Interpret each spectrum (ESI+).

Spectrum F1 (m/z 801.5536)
(203.1418,8) (C14H19O+), (219.1727,100), (219.7906,4), (219.8042,3), (220.0285,9), (220.1436,6) (C12H18N3O+), (220.2558,7), (560.2719,3), (566.3568,4) (C33H48N3O5+), (616.3359,3), (672.4003,4) (C40H54N3O6+), (728.4624,17) (C44H62N3O6+ (C4H11N lost)), (784.5227,48) (C48H70N3O6+ (NH3 lost)), (798.9953,5), (801.5495,59) (C48H73N4O6+ (precursor))
Result: [M+NH4]+ of C48H69N3O6; best candidate, uncertain: Irganox 3114, CC(C)(C)c1cc(Cn2c(=O)n(Cc3cc(C(C)(C)C)c(O)c(C(C)(C)C)c3)c(=O)n(Cc3cc(C(C)(C)C)c(O)c(C(C)(C)C)c3)c2=O)cc(C(C)(C)C)c1O. Class: Benzene and substituted derivatives. Confidence 0.66. RT = 5.7 min.
Chance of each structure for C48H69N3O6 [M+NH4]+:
- Irganox 3114, CC(C)(C)c1cc(Cn2c(=O)n(Cc3cc(C(C)(C)C)c(O)c(C(C)(C)C)c3)c(=O)n(Cc3cc(C(C)(C)C)c(O)c(C(C)(C)C)c3)c2=O)cc(C(C)(C)C)c1O: 66%
- none of these: 34%

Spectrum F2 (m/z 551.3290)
(327.0796,16) (C18H16O4P+), (383.1392,28) (C22H24O4P+), (439.2001,65) (C26H32O4P+), (495.2676,47) (C30H40O4P+ (C4H8 lost)), (551.3269,100) (C34H48O4P+ (precursor))
Result: [M+H]+ of C34H47O4P; best candidate, uncertain: bis(2,4-ditert-butylphenyl) phenyl phosphate, CC(C)(C)c1ccc(OP(=O)(Oc2ccccc2)Oc2ccc(C(C)(C)C)cc2C(C)(C)C)c(C(C)(C)C)c1. Class: Organic phosphoric acids and derivatives. Confidence 0.55. RT = 5.7 min.
Chance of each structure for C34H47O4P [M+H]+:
- bis(2,4-ditert-butylphenyl) phenyl phosphate, CC(C)(C)c1ccc(OP(=O)(Oc2ccccc2)Oc2ccc(C(C)(C)C)cc2C(C)(C)C)c(C(C)(C)C)c1: 55%
- none of these: 45%

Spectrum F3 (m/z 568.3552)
(327.0769,6) (C18H16O4P+), (383.1399,13) (C22H24O4P+), (439.2035,46) (C26H32O4P+), (495.2643,42) (C30H40O4P+ (C4H11N lost)), (551.3291,100) (C34H48O4P+ (NH3 lost)), (568.3575,18) (C34H51NO4P+ (precursor))
Result: Likely formula C34H47O4P ([M+NH4]+, ion C34H51NO4P+). Confidence 0.90. RT = 5.7 min.
Chance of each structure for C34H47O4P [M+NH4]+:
- bis(2,4-ditert-butylphenyl) phenyl phosphate, CC(C)(C)c1ccc(OP(=O)(Oc2ccccc2)Oc2ccc(C(C)(C)C)cc2C(C)(C)C)c(C(C)(C)C)c1: 22%
- CC(C)(C)c1ccc(OP(=O)(Oc2ccc(C(C)(C)C)cc2)Oc2ccc(C(C)(C)C)cc2C(C)(C)C)cc1 (in silico): 12%
- none of these: 66%

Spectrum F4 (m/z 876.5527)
(671.5074,1), (693.4838,14), (778.5404,1), (817.4758,14) (C47H71NaO8P+ (C3H9N lost)), (873.7543,1), (876.5497,100) (C50H80NNaO8P+ (precursor))
Result: Probably PC 42:10, C50H80NO8P, as [M+Na]+. A better scan would help confirm this. Confidence 0.81. RT = 5.7 min

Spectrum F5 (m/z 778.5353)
(146.9811,2) (C2H5NaO4P+), (184.0723,1), (573.4837,3), (595.4678,13), (719.4599,18) (C39H69NaO8P+ (C3H9N lost)), (776.0474,1), (778.5327,100) (C42H78NNaO8P+ (precursor))
Result: Tentative composition C42H78NNaO8P+. Confidence 0.51. RT = 5.8 min

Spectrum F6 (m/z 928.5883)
(651.5358,100), (911.5663,22) (C49H84O13P+ (NH3 lost)), (928.5869,35) (C49H87NO13P+ (precursor))
Result: A weak lead: PI 40:6, C49H83O13P, [M+NH4]+. Confidence 0.58. RT = 6.0 min

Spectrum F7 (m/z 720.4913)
(133.1011,1), (184.0714,1), (238.2539,1), (251.2352,1), (336.2290,11) (C16H35NO4P+), (385.2722,27), (391.2772,1), (508.2791,2) (C27H43NO6P+), (558.5369,2), (579.4742,6), (579.5034,1), (616.1703,2), (618.1714,1), (660.1370,1), (702.5016,1), (702.5528,1), (720.4928,100) (C41H71NO7P+ (precursor))
Result: A weak lead: PE O-36:7, C41H70NO7P, [M+H]+. Confidence 0.56. RT = 6.0 min

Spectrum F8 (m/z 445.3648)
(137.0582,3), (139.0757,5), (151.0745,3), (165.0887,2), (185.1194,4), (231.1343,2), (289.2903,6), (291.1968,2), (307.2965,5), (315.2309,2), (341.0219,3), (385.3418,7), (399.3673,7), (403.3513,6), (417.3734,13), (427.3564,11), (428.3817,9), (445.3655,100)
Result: Composition C29H49O3+; not identified further. A better scan would help confirm this. RT = 6.0 min

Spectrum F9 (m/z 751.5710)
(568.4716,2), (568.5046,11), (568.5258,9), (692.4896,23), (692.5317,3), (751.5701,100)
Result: Composition C41H81N2NaO6P+; not identified further. A better scan would help confirm this. RT = 6.1 min

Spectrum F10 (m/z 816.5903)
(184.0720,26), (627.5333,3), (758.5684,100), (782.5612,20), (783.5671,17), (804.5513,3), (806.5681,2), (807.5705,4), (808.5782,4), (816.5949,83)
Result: Composition C48H83NO7P+; not identified further. A better scan would help confirm this. RT = 6.2 min

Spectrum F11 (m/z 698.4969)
(119.0850,19) (C9H11+), (413.3252,3), (547.3988,5) (C33H55O6+), (561.3895,2), (681.4719,100) (C42H65O7+ (NH3 lost)), (698.4988,51) (C42H68NO7+ (precursor))
Result: Tentative composition C42H68NO7+. Confidence 0.58. RT = 6.2 min.
Chance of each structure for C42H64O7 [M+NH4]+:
- CCCCCCCCCCCCCCCCCC(=O)OCC(O)C1OC(c2ccc(C)c(C)c2)OC2COC(c3ccc(C)c(C)c3)OC21: 14%
- none of these: 86%

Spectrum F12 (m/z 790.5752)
(184.0729,16) (C5H15NO4P+), (550.3312,1) (C30H49NO6P+), (649.5193,12), (788.0513,1), (790.5739,100) (C46H81NO7P+ (precursor))
Result: Probably PC O-38:7, C46H80NO7P, as [M+H]+. Confidence 0.86. RT = 6.5 min

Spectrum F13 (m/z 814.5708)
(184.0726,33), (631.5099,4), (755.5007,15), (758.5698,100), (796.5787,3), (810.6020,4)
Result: Tentative composition C46H82NNaO7P+. This ion alone may not settle the call. RT = 6.6 min

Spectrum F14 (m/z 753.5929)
(184.0736,1), (478.3267,2), (570.5208,10), (579.5635,1), (580.5325,1), (581.5361,3), (625.4200,1), (694.5153,18) (C38H74NNaO6P+ (C3H9N lost)), (734.5614,1), (735.5884,1), (753.5866,100) (C41H83N2NaO6P+ (precursor))
Result: Likely formula C41H83N2O6P ([M+Na]+, ion C41H83N2NaO6P+). Class: Sphingolipids. Confidence 0.84. RT = 6.6 min

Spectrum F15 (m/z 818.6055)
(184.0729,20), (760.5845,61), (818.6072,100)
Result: Tentative composition C48H85NO7P+. A better scan would help confirm this. RT = 6.7 min

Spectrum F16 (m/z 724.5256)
(203.1797,3) (C15H23+), (266.2845,3) (C18H36N+), (269.2268,2), (279.2674,3) (C19H35O+), (361.2744,65) (C23H37O3+), (364.2621,41), (438.3003,2), (484.2830,7) (C25H43NO6P+), (583.5095,25) (C39H67O3+), (706.5168,3) (C41H73NO6P+ (H2O lost)), (724.5276,100) (C41H75NO7P+ (precursor))
Result: A weak lead: PE O-36:5, C41H74NO7P, [M+H]+. Confidence 0.59. RT = 6.7 min

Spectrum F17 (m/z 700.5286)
(266.2836,2), (279.2666,2) (C19H35O+), (337.2738,55) (C21H37O3+), (364.2609,27), (460.2825,4) (C23H43NO6P+), (559.5070,20) (C37H67O3+), (682.5117,2), (700.5284,100) (C39H75NO7P+ (precursor))
Result: A weak lead: PE O-34:3, C39H74NO7P, [M+H]+. Confidence 0.58. RT = 6.8 min

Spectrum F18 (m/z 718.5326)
(184.0723,18) (C5H15NO4P+), (577.5175,100) (C37H69O4+)
Result: Tentative composition C39H77NO8P+. A better scan would help confirm this. Confidence 0.74. RT = 6.8 min

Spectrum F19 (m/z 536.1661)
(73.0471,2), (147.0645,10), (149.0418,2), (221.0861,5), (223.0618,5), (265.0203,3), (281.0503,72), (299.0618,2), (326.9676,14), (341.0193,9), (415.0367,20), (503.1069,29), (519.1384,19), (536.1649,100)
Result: Reads as siloxane background ion. Confidence 0.95. RT = 7.0 min

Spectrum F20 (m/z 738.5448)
(129.0541,1), (133.1037,1), (171.1123,1), (201.1678,1), (280.2988,1) (C19H38N+), (287.2363,1), (293.2821,1) (C20H37O+), (361.2719,23) (C23H37O3+), (378.2782,13), (452.3185,1), (484.2776,3), (484.2992,1), (579.5245,1), (580.5363,1), (597.5009,1), (597.5244,7) (C40H69O3+), (720.5277,3) (C42H75NO6P+ (H2O lost)), (738.5421,100) (C42H77NO7P+ (precursor))
Result: Likely formula C42H76NO7P ([M+H]+, ion C42H77NO7P+). Confidence 0.87. RT = 7.0 min

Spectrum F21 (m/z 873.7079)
(184.0727,8) (C5H15NO4P+), (786.5989,100) (C44H85NO8P+ (C5H13N lost)), (815.6331,12)
Result: Likely formula C49H94NO8P ([M+NH4]+, ion C49H98N2O8P+). Confidence 0.86. RT = 7.0 min

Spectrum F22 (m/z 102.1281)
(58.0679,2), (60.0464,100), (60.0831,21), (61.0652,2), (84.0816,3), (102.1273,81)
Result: Tentative composition C6H16N+. RT = 7.0 min

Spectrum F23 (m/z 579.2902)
(301.1406,100) (C16H22NaO4+), (579.2961,16) (C32H44NaO8+ (precursor))
Result: Tentative composition C32H44NaO8+. Confidence 0.71. RT = 7.0 min

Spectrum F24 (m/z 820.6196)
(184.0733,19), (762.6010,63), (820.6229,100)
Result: Tentative composition C48H87NO7P+. A better scan would help confirm this. RT = 7.2 min

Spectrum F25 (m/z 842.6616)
(184.0732,8) (C5H15NO4P+), (662.6083,6) (C42H80NO4+), (680.6190,12) (C42H82NO5+), (783.5257,3), (784.5861,3) (C44H83NO8P+ (C4H10 lost)), (786.5975,33) (C44H85NO8P+ (C4H8 lost)), (842.6571,100) (C48H93NO8P+ (precursor))
Result: Likely formula C48H92NO8P ([M+H]+, ion C48H93NO8P+). Class: Glycerophospholipids. Confidence 0.80. RT = 7.2 min

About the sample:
Organism: Mus musculus
Study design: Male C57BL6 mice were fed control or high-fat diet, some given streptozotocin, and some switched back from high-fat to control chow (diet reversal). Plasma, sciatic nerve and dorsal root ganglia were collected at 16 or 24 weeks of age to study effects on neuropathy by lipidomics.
Strain: C57BL/6
Treatment: high-fat diet
Material: plasma
Time: 16 weeks of age
Data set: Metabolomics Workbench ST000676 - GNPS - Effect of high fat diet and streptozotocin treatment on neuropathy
